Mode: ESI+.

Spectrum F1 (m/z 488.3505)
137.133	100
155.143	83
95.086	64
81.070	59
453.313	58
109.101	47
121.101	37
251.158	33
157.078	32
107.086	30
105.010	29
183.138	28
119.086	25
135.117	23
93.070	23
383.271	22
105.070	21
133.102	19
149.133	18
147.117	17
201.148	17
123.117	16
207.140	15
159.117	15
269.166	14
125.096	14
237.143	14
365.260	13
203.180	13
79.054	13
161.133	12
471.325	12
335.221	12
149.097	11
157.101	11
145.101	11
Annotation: Tentative formulas, best first: C27H51ClNO4+, score 0.46. Neutral losses: NH3 to 471.325, H2O + NH3 to 453.313. By mass alone: 161.133 C12H17+, 159.117 C12H15+, 157.101 C12H13+, 155.143 C10H19O+, 149.133 C11H17+, 149.097 C10H13O+, 147.117 C11H15+, 145.101 C11H13+, 137.133 C10H17+, 135.117 C10H15+, 133.102 C10H13+, 125.096 C8H13O+, 123.117 C9H15+, 121.101 C9H13+, 119.086 C9H11+, 109.101 C8H13+, 107.086 C8H11+, 105.070 C8H9+, 95.086 C7H11+, 93.070 C7H9+, 81.070 C6H9+, 79.054 C6H7+. RT 10.7 min.

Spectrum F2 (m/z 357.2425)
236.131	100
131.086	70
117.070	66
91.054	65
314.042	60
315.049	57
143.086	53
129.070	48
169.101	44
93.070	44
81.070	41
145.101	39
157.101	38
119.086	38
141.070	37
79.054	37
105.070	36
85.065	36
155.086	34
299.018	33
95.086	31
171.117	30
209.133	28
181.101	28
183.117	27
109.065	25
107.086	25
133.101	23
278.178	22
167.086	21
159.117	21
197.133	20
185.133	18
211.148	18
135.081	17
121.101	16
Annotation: Best ion formula, uncertain: C23H33O3+. A better scan would help confirm this. Estimated probability 0.74. RT 10.7 min.
Peak formulas, by exact mass: 211.148 = C16H19+ loss of C7H14O3 | 209.133 = C16H17+ loss of C7H16O3 | 197.133 = C15H17+ loss of C8H16O3 | 185.133 = C14H17+ loss of C9H16O3 | 183.117 = C14H15+ loss of C9H18O3 | 181.101 = C14H13+ loss of C9H20O3 | 171.117 = C13H15+ loss of C10H18O3 | 169.101 = C13H13+ loss of C10H20O3 | 167.086 = C13H11+ loss of C10H22O3 | 159.117 = C12H15+ loss of C11H18O3 | 157.101 = C12H13+ | 155.086 = C12H11+ | 145.101 = C11H13+ | 143.086 = C11H11+ | 141.070 = C11H9+ | 135.081 = C9H11O+ | 133.101 = C10H13+ | 131.086 = C10H11+ | 129.070 = C10H9+ | 121.101 = C9H13+ | 119.086 = C9H11+ | 117.070 = C9H9+ | 109.065 = C7H9O+ | 107.086 = C8H11+ | 105.070 = C8H9+ | 95.086 = C7H11+ | 93.070 = C7H9+ | 91.054 = C7H7+ | 85.065 = C5H9O+ | 81.070 = C6H9+ | 79.054 = C6H7+

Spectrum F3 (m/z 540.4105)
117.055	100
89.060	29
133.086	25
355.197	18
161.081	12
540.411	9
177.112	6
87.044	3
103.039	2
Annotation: Likely CCCCCCCCCCCCOCCOCCOCCOCCOCCOCCOCC(=O)OC or a close isomer (C27H54O9, [M+NH4]+). Likely class: Carboxylic acids and derivatives. Estimated probability 0.75. RT 10.8 min.
Possible structures for C27H54O9 [M+NH4]+ (probability): 75% CCCCCCCCCCCCOCCOCCOCCOCCOCCOCCOCC(=O)OC | 25% other
Peak formulas, by exact mass: 540.411 = precursor | 355.197 = C15H31O9+ loss of C12H27N | 177.112 = C8H17O4+ | 161.081 = C7H13O4+ | 133.086 = C6H13O3+ | 117.055 = C5H9O3+ | 89.060 = C4H9O2+

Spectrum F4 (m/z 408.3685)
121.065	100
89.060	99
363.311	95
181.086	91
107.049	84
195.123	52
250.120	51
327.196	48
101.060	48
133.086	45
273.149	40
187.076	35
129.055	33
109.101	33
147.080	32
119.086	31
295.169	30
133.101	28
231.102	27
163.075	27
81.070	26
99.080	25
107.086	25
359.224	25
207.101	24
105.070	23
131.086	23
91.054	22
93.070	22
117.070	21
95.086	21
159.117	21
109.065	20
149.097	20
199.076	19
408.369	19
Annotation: [M+NH4]+ of C22H46O5; a weak lead is 2-[2-[2-(2-tetradecoxyethoxy)ethoxy]ethoxy]ethanol, CCCCCCCCCCCCCCOCCOCCOCCOCCO or something close to it. Estimated probability 0.51. RT 10.8 min.
Possible structures for C22H46O5 [M+NH4]+ (probability): 27% 2-[2-[2-(2-tetradecoxyethoxy)ethoxy]ethoxy]ethanol, CCCCCCCCCCCCCCOCCOCCOCCOCCO | 73% other
Peak formulas, by exact mass: 408.369 = precursor | 363.311 = C20H43O5+ loss of C2H7N | 195.123 = C8H19O5+ | 159.117 = C12H15+ | 149.097 = C10H13O+ | 133.101 = C10H13+ | 131.086 = C10H11+ | 129.055 = C6H9O3+ | 121.065 = C8H9O+ | 119.086 = C9H11+ | 117.070 = C9H9+ | 109.101 = C8H13+ | 109.065 = C7H9O+ | 107.086 = C8H11+ | 107.049 = C7H7O+ | 105.070 = C8H9+ | 101.060 = C5H9O2+ | 99.080 = C6H11O+ | 95.086 = C7H11+ | 93.070 = C7H9+ | 91.054 = C7H7+ | 81.070 = C6H9+

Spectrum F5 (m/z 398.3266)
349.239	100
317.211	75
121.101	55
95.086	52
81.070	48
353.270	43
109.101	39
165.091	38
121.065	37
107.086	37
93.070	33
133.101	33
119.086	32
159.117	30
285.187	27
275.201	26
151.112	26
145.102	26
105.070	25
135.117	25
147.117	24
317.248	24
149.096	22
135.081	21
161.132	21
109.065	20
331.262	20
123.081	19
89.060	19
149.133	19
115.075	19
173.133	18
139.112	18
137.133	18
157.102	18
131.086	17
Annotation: Ion C23H44NO4+, likely [M+NH4]+ of C23H40O4; structure open. Estimated probability 0.75. RT 10.6 min.
Peak formulas, by exact mass: 353.270 = C21H37O4+ loss of C2H7N | 331.262 = C22H35O2+ loss of CH9NO2 | 317.248 = C21H33O2+ loss of C2H11NO2 | 173.133 = C13H17+ | 165.091 = C10H13O2+ | 161.132 = C12H17+ | 159.117 = C12H15+ | 157.102 = C12H13+ | 151.112 = C10H15O+ | 149.133 = C11H17+ | 149.096 = C10H13O+ | 147.117 = C11H15+ | 145.102 = C11H13+ | 139.112 = C9H15O+ | 137.133 = C10H17+ | 135.117 = C10H15+ | 135.081 = C9H11O+ | 133.101 = C10H13+ | 131.086 = C10H11+ | 123.081 = C8H11O+ | 121.101 = C9H13+ | 121.065 = C8H9O+ | 119.086 = C9H11+ | 115.075 = C6H11O2+ | 109.101 = C8H13+ | 109.065 = C7H9O+ | 107.086 = C8H11+ | 105.070 = C8H9+ | 95.086 = C7H11+ | 93.070 = C7H9+ | 81.070 = C6H9+

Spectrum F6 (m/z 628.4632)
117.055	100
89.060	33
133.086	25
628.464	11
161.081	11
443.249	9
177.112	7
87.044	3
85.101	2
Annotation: [M+NH4]+ of C31H62O11; a weak lead is CCCCCCCCCCCCOCCOCCOCCOCCOCCOCCOCCOCCOCC(=O)OC or something close to it. Likely class: Carboxylic acids and derivatives. Estimated probability 0.66. RT 10.8 min.
Possible structures for C31H62O11 [M+NH4]+ (probability): 66% CCCCCCCCCCCCOCCOCCOCCOCCOCCOCCOCCOCCOCC(=O)OC | 34% other
Peak formulas, by exact mass: 628.464 = precursor | 443.249 = C19H39O11+ loss of C12H27N | 177.112 = C8H17O4+ | 161.081 = C7H13O4+ | 133.086 = C6H13O3+ | 117.055 = C5H9O3+ | 89.060 = C4H9O2+

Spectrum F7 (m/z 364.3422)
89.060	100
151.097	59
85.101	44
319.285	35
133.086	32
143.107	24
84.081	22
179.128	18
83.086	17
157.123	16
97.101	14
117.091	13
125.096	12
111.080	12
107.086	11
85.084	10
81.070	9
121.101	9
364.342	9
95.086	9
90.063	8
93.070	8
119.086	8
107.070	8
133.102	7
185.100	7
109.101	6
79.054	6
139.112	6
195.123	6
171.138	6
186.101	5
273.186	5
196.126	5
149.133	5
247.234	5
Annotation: Best ion formula, uncertain: C20H46NO4+. Estimated probability 0.75. RT 10.8 min.
Peak formulas, by exact mass: 364.342 = precursor | 319.285 = C18H39O4+ loss of C2H7N | 179.128 = C8H19O4+ loss of C12H27N | 171.138 = C10H19O2+ loss of C10H27NO2 | 157.123 = C9H17O2+ | 151.097 = C6H15O4+ | 149.133 = C11H17+ | 143.107 = C8H15O2+ | 139.112 = C9H15O+ | 133.102 = C10H13+ | 125.096 = C8H13O+ | 121.101 = C9H13+ | 119.086 = C9H11+ | 117.091 = C6H13O2+ | 111.080 = C7H11O+ | 109.101 = C8H13+ | 107.086 = C8H11+ | 107.070 = C4H11O3+ | 97.101 = C7H13+ | 95.086 = C7H11+ | 93.070 = C7H9+ | 85.101 = C6H13+ | 83.086 = C6H11+ | 81.070 = C6H9+ | 79.054 = C6H7+

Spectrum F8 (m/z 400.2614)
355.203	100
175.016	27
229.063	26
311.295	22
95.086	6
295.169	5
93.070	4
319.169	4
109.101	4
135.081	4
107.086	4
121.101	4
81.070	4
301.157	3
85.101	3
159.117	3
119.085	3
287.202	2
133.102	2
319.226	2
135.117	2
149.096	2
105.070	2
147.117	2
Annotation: Tentative formulas, best first: C21H39NO4P+, score 0.78. If C21H39NO4P+: assigned ions: 355.203 C19H32O4P+, 229.063 C10H14O4P+, 175.016 C6H8O4P+, 95.086 C7H11+, 93.070 C7H9+. Neutral losses: C2H7N to 355.203. RT 10.7 min.

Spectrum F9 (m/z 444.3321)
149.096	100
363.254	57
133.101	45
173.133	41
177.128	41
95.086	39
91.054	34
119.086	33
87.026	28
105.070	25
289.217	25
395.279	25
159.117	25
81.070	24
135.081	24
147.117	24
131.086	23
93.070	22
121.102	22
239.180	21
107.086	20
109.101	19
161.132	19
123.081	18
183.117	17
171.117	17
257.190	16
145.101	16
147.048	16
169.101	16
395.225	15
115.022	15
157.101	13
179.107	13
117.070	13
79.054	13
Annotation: Ion C24H46NO6+, likely [M+NH4]+ of C24H42O6; structure open. Estimated probability 0.82. RT 10.8 min.
Peak formulas, by exact mass: 395.279 = C23H39O5+ loss of CH7NO | 363.254 = C22H35O4+ loss of C2H11NO2 | 239.180 = C18H23+ | 183.117 = C14H15+ | 179.107 = C11H15O2+ | 177.128 = C12H17O+ | 173.133 = C13H17+ | 171.117 = C13H15+ | 169.101 = C13H13+ | 161.132 = C12H17+ | 159.117 = C12H15+ | 157.101 = C12H13+ | 149.096 = C10H13O+ | 147.117 = C11H15+ | 145.101 = C11H13+ | 135.081 = C9H11O+ | 133.101 = C10H13+ | 131.086 = C10H11+ | 123.081 = C8H11O+ | 121.102 = C9H13+ | 119.086 = C9H11+ | 117.070 = C9H9+ | 109.101 = C8H13+ | 107.086 = C8H11+ | 105.070 = C8H9+ | 95.086 = C7H11+ | 93.070 = C7H9+ | 91.054 = C7H7+ | 81.070 = C6H9+ | 79.054 = C6H7+

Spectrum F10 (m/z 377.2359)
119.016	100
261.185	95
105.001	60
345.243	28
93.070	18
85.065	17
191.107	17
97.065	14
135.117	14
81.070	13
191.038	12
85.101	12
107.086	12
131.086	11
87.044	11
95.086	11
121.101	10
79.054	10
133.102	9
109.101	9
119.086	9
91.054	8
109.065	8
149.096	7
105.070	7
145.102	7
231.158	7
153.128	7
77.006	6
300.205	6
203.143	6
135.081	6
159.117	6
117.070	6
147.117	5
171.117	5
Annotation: Ion C19H37O5S+, likely [M+H]+ of C19H36O5S; structure open. Likely class: Carboxylic acids and derivatives. A better scan would help confirm this. Estimated probability 0.86. RT 10.7 min.
Peak formulas, by exact mass: 261.185 = C17H25O2+ loss of C2H12O3S | 231.158 = C12H23O4+ loss of C7H14OS | 203.143 = C14H19O+ loss of C5H18O4S | 191.107 = C12H15O2+ loss of C7H22O3S | 191.038 = C7H11O4S+ loss of C12H26O | 171.117 = C13H15+ | 159.117 = C12H15+ | 153.128 = C10H17O+ | 149.096 = C10H13O+ | 147.117 = C11H15+ | 145.102 = C11H13+ | 135.117 = C10H15+ | 135.081 = C9H11O+ | 133.102 = C10H13+ | 131.086 = C10H11+ | 121.101 = C9H13+ | 119.086 = C9H11+ | 119.016 = C4H7O2S+ | 117.070 = C9H9+ | 109.101 = C8H13+ | 109.065 = C7H9O+ | 107.086 = C8H11+ | 105.070 = C8H9+ | 105.001 = C3H5O2S+ | 97.065 = C6H9O+ | 95.086 = C7H11+ | 93.070 = C7H9+ | 91.054 = C7H7+ | 87.044 = C4H7O2+ | 85.101 = C6H13+ | 85.065 = C5H9O+ | 81.070 = C6H9+ | 79.054 = C6H7+ | 77.006 = C2H5OS+

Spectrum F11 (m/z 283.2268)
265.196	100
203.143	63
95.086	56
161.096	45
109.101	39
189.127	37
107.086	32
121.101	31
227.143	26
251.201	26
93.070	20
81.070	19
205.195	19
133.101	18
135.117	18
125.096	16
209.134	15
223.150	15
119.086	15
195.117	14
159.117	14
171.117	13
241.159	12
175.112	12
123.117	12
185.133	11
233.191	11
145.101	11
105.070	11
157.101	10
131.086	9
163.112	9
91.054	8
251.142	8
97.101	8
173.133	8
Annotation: Best ion formula, uncertain: C17H31O3+. Estimated probability 0.77. RT 10.7 min.
Peak formulas, by exact mass: 251.201 = C16H27O2+ loss of CH4O | 233.191 = C16H25O+ loss of CH6O2 | 205.195 = C15H25+ loss of C2H6O3 | 203.143 = C14H19O+ loss of C3H12O2 | 185.133 = C14H17+ loss of C3H14O3 | 145.101 = C11H13+ loss of C6H18O3 | 135.117 = C10H15+ loss of C7H16O3 | 133.101 = C10H13+ loss of C7H18O3 | 131.086 = C10H11+ loss of C7H20O3 | 125.096 = C8H13O+ loss of C9H18O2 | 123.117 = C9H15+ loss of C8H16O3 | 121.101 = C9H13+ loss of C8H18O3 | 119.086 = C9H11+ loss of C8H20O3 | 109.101 = C8H13+ loss of C9H18O3 | 107.086 = C8H11+ loss of C9H20O3 | 105.070 = C8H9+ loss of C9H22O3 | 97.101 = C7H13+ loss of C10H18O3 | 95.086 = C7H11+ loss of C10H20O3 | 93.070 = C7H9+ loss of C10H22O3 | 91.054 = C7H7+ loss of C10H24O3 | 81.070 = C6H9+

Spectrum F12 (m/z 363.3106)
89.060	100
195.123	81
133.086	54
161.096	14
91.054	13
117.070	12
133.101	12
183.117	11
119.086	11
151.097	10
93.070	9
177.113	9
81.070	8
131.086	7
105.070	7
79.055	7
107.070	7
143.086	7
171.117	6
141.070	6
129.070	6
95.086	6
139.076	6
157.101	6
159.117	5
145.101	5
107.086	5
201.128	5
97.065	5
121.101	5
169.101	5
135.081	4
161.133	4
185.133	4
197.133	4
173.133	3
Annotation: Likely 3,6,9,12-Tetraoxatetracosan-1-ol, CCCCCCCCCCCCOCCOCCOCCOCCO or a close isomer (C20H42O5, [M+H]+). Likely class: Organooxygen compounds. Estimated probability 0.76. RT 10.5 min.
Possible structures for C20H42O5 [M+H]+ (probability): 22% 3,6,9,12-Tetraoxatetracosan-1-ol, CCCCCCCCCCCCOCCOCCOCCOCCO | 78% other
Peak formulas, by exact mass: 195.123 = C8H19O5+ loss of C12H24 | 159.117 = C12H15+ | 151.097 = C6H15O4+ | 145.101 = C11H13+ | 139.076 = C8H11O2+ | 135.081 = C9H11O+ | 133.101 = C10H13+ | 131.086 = C10H11+ | 121.101 = C9H13+ | 119.086 = C9H11+ | 117.070 = C9H9+ | 107.086 = C8H11+ | 107.070 = C4H11O3+ | 105.070 = C8H9+ | 97.065 = C6H9O+ | 95.086 = C7H11+ | 93.070 = C7H9+ | 91.054 = C7H7+ | 81.070 = C6H9+ | 79.055 = C6H7+

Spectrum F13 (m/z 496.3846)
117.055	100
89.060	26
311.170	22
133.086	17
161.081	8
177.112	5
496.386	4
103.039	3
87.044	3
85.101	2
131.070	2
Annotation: Likely CCCCCCCCCCCCOCCOCCOCCOCCOCCOCC(=O)OC or a close isomer (C25H50O8, [M+NH4]+). Likely class: Carboxylic acids and derivatives. Estimated probability 0.74. RT 10.8 min.
Possible structures for C25H50O8 [M+NH4]+ (probability): 74% CCCCCCCCCCCCOCCOCCOCCOCCOCCOCC(=O)OC | 26% other
Peak formulas, by exact mass: 496.386 = precursor | 311.170 = C13H27O8+ loss of C12H27N | 177.112 = C8H17O4+ | 161.081 = C7H13O4+ | 133.086 = C6H13O3+ | 117.055 = C5H9O3+ | 89.060 = C4H9O2+

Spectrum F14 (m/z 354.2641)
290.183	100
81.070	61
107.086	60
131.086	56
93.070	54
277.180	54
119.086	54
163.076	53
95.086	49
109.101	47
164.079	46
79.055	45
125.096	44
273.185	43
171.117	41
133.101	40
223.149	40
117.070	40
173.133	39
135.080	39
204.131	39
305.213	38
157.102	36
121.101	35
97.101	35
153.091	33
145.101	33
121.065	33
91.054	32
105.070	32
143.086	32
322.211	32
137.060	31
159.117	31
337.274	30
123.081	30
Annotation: Ion formula C20H36NO4+; adduct and structure open. Estimated probability 0.97. RT 10.6 min.
Peak formulas, by exact mass: 277.180 = C17H25O3+ loss of C3H11NO | 273.185 = C18H25O2+ loss of C2H11NO2 | 223.149 = C17H19+ loss of C3H17NO4 | 173.133 = C13H17+ loss of C7H19NO4 | 171.117 = C13H15+ loss of C7H21NO4 | 163.076 = C10H11O2+ loss of C10H25NO2 | 159.117 = C12H15+ loss of C8H21NO4 | 157.102 = C12H13+ loss of C8H23NO4 | 153.091 = C9H13O2+ | 145.101 = C11H13+ | 143.086 = C11H11+ | 137.060 = C8H9O2+ | 135.080 = C9H11O+ | 133.101 = C10H13+ | 131.086 = C10H11+ | 125.096 = C8H13O+ | 123.081 = C8H11O+ | 121.101 = C9H13+ | 121.065 = C8H9O+ | 119.086 = C9H11+ | 117.070 = C9H9+ | 109.101 = C8H13+ | 107.086 = C8H11+ | 105.070 = C8H9+ | 97.101 = C7H13+ | 95.086 = C7H11+ | 93.070 = C7H9+ | 91.054 = C7H7+ | 81.070 = C6H9+ | 79.055 = C6H7+

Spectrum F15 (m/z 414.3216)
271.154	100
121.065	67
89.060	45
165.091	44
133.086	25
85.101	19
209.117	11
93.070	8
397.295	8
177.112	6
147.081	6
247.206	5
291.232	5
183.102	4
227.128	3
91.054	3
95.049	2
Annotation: Ion C23H44NO5+, likely [M+NH4]+ of C23H40O5; structure open. Estimated probability 1.00. RT 10.6 min.
Possible structures for C23H40O5 [M+NH4]+ (probability): 30% CCCCCCC(C)(C)c1ccc(OCCOCCOCCOCCO)cc1 | 70% other
Peak formulas, by exact mass: 397.295 = C23H41O5+ loss of NH3 | 271.154 = C14H23O5+ loss of C9H21N | 209.117 = C12H17O3+ | 183.102 = C10H15O3+ | 165.091 = C10H13O2+ | 147.081 = C10H11O+ | 121.065 = C8H9O+ | 93.070 = C7H9+ | 85.101 = C6H13+

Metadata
Source given for the study: Ocean Environmental Samples
MS platform: Q Exactive
Method: Q Exactive
Title: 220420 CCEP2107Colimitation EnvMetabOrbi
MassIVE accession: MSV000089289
